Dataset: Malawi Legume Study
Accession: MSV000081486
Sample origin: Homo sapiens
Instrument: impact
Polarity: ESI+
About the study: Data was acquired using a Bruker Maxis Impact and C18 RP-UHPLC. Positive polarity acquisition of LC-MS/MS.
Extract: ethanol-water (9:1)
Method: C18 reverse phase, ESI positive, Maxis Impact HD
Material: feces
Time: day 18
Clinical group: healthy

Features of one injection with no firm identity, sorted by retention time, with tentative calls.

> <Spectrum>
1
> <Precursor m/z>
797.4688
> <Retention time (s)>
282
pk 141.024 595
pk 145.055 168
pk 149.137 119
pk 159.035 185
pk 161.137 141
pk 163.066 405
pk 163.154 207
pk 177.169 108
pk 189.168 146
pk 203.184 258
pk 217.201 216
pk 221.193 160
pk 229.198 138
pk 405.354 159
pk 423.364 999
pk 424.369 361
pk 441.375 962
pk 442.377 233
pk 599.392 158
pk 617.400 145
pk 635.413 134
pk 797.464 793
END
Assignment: Composition C42H69O14+; not identified further. This scan alone may not settle the call.

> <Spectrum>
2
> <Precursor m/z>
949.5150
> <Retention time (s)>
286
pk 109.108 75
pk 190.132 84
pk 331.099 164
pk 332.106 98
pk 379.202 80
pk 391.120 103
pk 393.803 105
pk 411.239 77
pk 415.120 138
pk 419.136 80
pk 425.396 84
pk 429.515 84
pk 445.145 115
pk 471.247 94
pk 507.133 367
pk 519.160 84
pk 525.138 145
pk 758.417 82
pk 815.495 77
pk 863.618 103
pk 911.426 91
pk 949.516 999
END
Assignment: Tentatively CC1OC(OC2C(OC3C(OC4CCC5(C)C(CCC6(C)C5CC=C5C7CC(C)(C)CC(O)C7(C)CCC56C)C4(C)C)OC(C(=O)O)C(O)C3O)OC(CO)C(O)C2O)C(O)C(O)C1O or a related isomer (C48H78O17, [M+Na]+).
Candidates for C48H78O17 [M+Na]+, with the chance of each: CC1OC(OC2C(OC3C(OC4CCC5(C)C(CCC6(C)C5CC=C5C7CC(C)(C)CC(O)C7(C)CCC56C)C4(C)C)OC(C(=O)O)C(O)C3O)OC(CO)C(O)C2O)C(O)C(O)C1O, p=0.20 | CC1OC(OC2C(OC(=O)C34CCC(C)(C)CC3C3=CCC5C6(C)CCC(OC7OC(CO)C(O)C(O)C7O)C(C)(C)C6CCC5(C)C3(C)CC4)OC(CO)C(O)C2O)C(O)C(O)C1O, p=0.04 | CC1OC(OC2C(CO)OC(OCC3OC(OC4CCC5(C)C(CCC6(C)C5CC=C5C7CC(C)(C)CCC7(C(=O)O)CCC56C)C4(C)C)C(O)C(O)C3O)C(O)C2O)C(O)C(O)C1O, p=0.04 | CC1OC(OC2C(O)C(CO)OC(OC3CCC4(C)C(CCC5(C)C4CC=C4C6CC(C)(C)CCC6(C(=O)OC6OC(CO)C(O)C(O)C6O)CCC45C)C3(C)C)C2O)C(O)C(O)C1O, p=0.03 | none of these, p=0.69
Peaks: 949.516 = C48H78NaO17+ (precursor) | 471.247 = C20H39O12+ | 419.136 = C21H23O9+ | 411.239 = C22H35O7+

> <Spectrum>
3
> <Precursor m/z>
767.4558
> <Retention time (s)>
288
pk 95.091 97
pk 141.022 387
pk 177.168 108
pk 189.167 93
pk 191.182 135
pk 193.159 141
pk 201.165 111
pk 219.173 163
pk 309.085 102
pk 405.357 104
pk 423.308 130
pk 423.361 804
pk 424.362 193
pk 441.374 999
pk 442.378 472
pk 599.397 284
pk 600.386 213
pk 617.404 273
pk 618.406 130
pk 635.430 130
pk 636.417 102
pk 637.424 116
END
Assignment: Tentatively Soyasaponin IV, CC1(C)CC(O)C2(C)CCC3(C)C(=CCC4C5(C)CCC(OC6OC(C(=O)O)C(O)C(O)C6OC6OCC(O)C(O)C6O)C(C)(CO)C5CCC43C)C2C1 or a related isomer (C41H66O13, [M+H]+).
Candidates for C41H66O13 [M+H]+, with the chance of each: Soyasaponin IV, CC1(C)CC(O)C2(C)CCC3(C)C(=CCC4C5(C)CCC(OC6OC(C(=O)O)C(O)C(O)C6OC6OCC(O)C(O)C6O)C(C)(CO)C5CCC43C)C2C1, p=0.15 | none of these, p=0.85
Peaks: 635.430 = C40H59O6+ | 617.404 = C36H57O8+ | 441.374 = C30H49O2+ | 423.361 = C30H47O+ | 423.308 = C25H43O5+ | 405.357 = C23H49O5+ | 201.165 = C15H21+ | 193.159 = C13H21O+

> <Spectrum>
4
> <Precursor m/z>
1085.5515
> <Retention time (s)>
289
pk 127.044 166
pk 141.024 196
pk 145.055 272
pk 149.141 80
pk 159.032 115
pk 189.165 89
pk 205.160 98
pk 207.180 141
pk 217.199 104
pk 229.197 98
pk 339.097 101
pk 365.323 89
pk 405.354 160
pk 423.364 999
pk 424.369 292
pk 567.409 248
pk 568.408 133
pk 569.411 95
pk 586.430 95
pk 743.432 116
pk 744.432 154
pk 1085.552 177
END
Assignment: Composition C54H85O22+; not identified further. This scan alone may not settle the call.

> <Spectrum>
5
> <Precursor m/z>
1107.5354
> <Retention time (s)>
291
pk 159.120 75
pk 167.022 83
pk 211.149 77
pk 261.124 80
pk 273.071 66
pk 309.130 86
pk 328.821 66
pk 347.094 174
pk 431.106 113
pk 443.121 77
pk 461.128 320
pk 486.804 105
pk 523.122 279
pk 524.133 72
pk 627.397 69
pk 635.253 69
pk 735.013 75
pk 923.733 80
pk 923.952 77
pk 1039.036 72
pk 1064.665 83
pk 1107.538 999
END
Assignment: Best ion formula, uncertain: C54H84NaO22+.

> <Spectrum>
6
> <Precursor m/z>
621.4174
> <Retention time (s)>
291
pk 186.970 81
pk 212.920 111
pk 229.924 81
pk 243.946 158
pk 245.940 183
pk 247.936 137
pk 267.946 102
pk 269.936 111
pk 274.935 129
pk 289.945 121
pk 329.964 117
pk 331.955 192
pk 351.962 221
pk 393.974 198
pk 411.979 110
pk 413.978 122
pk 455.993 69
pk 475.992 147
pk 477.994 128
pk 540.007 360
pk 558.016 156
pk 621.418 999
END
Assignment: Composition C30H62NaO11+; not identified further. Another ion of the same compound would help confirm this. Much of the strong signal is not assigned to this ion.

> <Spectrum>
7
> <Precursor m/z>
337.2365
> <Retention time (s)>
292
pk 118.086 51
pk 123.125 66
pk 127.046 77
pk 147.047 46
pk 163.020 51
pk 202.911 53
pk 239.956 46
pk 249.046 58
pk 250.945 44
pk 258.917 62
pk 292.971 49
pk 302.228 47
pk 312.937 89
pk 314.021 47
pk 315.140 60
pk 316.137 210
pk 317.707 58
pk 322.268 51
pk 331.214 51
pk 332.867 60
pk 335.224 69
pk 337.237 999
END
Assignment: Best ion formula, uncertain: C20H33O4+. This scan alone may not settle the call.

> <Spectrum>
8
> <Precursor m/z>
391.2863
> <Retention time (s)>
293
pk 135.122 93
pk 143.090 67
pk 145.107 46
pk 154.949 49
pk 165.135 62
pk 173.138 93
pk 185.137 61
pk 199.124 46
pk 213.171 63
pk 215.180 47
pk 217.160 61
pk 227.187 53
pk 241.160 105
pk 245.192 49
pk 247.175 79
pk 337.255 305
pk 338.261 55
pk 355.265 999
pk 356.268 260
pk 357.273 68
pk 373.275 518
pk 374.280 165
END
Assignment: Tentatively 3a,7k-chenodeoxy-cholic-acid, CC(CCC(=O)O)C1CCC2C3C(=O)CC4CC(O)CCC4(C)C3CCC12C or a related isomer (C24H38O4, [M+H]+). Class: Steroids and steroid derivatives.
Candidates, with the chance of each: 3a,7k-chenodeoxy-cholic-acid, CC(CCC(=O)O)C1CCC2C3C(=O)CC4CC(O)CCC4(C)C3CCC12C as [M+H]+, p=0.29 | 3beta-Hydroxy-11-oxo-5beta-cholan-24-oic Acid, CC(CCC(=O)O)C1CCC2C3CCC4CC(O)CCC4(C)C3C(=O)CC12C as [M+H]+, p=0.09 | CC(CCC(=O)O)C1CCC2C3CC(=O)C4CC(O)CCC4(C)C3CCC12C as [M+H]+, p=0.08 | 6a,12a-Dihydroxylithocholic acid, CC(CCC(=O)O)C1CCC2C3CC(O)C4CC(O)CCC4(C)C3CC(O)C12C as [M+H-H2O]+, p=0.05 | CC(CCC(=O)O)C1CCC2C3CCC4CCCCC4(C)C3C(=O)C(O)C12C as [M+H]+, p=0.03 | none of these, p=0.46
Peaks: 373.275 = C24H37O3+ (loss of H2O) | 355.265 = C24H35O2+ (loss of 2 H2O) | 337.255 = C24H33O+ (loss of 3 H2O) | 245.192 = C17H25O+ | 217.160 = C15H21O+ | 215.180 = C16H23+
